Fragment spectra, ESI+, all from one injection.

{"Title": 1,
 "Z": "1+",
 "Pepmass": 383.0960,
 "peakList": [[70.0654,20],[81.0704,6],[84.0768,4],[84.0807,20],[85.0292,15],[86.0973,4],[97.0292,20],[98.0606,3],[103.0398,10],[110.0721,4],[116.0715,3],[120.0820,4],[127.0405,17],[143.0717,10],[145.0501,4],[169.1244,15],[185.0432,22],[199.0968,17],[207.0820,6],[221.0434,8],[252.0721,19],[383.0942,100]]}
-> Neutral losses: C6H10O5 to 221.0434. Fragments with one fitting formula: 120.0820 C8H10N+, 116.0715 C5H10NO2+, 97.0292 C5H5O2+, 86.0973 C5H12N+, 85.0292 C4H5O2+, 84.0807 C5H10N+, 81.0704 C6H9+, 70.0654 C4H8N+. Often a marker: 120.0820 (phenylalanine immonium), 86.0973 (leucine or isoleucine immonium), 84.0807 (lysine or pipecolate immonium); isomers are possible. Tentative formulas, best first: C11H20N4O9P+ 0.20. RT 0.6 min.

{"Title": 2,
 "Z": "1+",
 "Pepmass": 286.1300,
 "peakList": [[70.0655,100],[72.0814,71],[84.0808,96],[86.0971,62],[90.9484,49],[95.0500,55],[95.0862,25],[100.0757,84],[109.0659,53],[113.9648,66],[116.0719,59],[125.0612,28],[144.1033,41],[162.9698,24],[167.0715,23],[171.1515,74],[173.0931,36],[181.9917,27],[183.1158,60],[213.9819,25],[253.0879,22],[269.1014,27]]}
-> Fragments with one fitting formula: 116.0719 C5H10NO2+, 109.0659 C7H9O+, 95.0862 C7H11+, 95.0500 C6H7O+, 86.0971 C5H12N+, 84.0808 C5H10N+, 72.0814 C4H10N+, 70.0655 C4H8N+. Often a marker: 86.0971 (leucine or isoleucine immonium), 84.0808 (lysine or pipecolate immonium), 70.0655 (proline immonium); isomers are possible. Tentative formulas, best first: C13H20NO6+ 0.14. RT 0.6 min.

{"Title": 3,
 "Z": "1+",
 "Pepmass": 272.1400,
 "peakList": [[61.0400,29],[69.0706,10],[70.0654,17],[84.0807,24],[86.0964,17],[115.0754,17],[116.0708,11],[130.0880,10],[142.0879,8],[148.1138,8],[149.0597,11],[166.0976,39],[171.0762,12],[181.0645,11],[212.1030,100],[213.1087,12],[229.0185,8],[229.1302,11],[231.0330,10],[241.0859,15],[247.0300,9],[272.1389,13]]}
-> Fragments with one fitting formula: 116.0708 C5H10NO2+, 86.0964 C5H12N+, 84.0807 C5H10N+, 70.0654 C4H8N+, 69.0706 C5H9+. Often a marker: 86.0964 (leucine or isoleucine immonium), 84.0807 (lysine or pipecolate immonium), 70.0654 (proline immonium); isomers are possible. RT 0.6 min.

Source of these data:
Source: Homo sapiens
Mass spectrometer: Q Exactive
Study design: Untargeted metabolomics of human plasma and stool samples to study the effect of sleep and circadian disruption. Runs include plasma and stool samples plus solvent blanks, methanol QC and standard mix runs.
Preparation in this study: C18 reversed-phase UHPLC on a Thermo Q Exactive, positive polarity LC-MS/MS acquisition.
Method: C18 RP-UHPLC, positive mode, Q Exactive
Material: feces
Study: ONR HumanStudy
